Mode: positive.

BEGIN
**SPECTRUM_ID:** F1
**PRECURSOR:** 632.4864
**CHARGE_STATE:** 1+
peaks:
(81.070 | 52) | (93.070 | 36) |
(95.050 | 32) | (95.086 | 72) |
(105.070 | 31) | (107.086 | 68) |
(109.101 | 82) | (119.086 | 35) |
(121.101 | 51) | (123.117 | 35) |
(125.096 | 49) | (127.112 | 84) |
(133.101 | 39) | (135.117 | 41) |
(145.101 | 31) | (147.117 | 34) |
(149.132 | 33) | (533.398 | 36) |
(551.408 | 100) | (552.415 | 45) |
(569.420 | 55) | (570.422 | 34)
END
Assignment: Small ions: 149.132 C11H17+, 147.117 C11H15+, 145.101 C11H13+, 135.117 C10H15+, 127.112 C8H15O+, 123.117 C9H15+, 119.086 C9H11+, 109.101 C8H13+, 107.086 C8H11+, 105.070 C8H9+, 95.086 C7H11+, 95.050 C6H7O+, 93.070 C7H9+, 81.070 C6H9+. Formula candidates: C38H66NO6+ (96% of fragment height). Elutes at 352 s.

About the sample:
Source given for the study: drinking fountain
Acquired on: Q Exactive
Preparation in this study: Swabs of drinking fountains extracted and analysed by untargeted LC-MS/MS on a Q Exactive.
Setting: public drinking fountain
Material: drinking fountain swab
Dataset: Wide MS Course Human Habitat Group 5
Keywords: Metabolomics, Meta-metabolimcs
Accession: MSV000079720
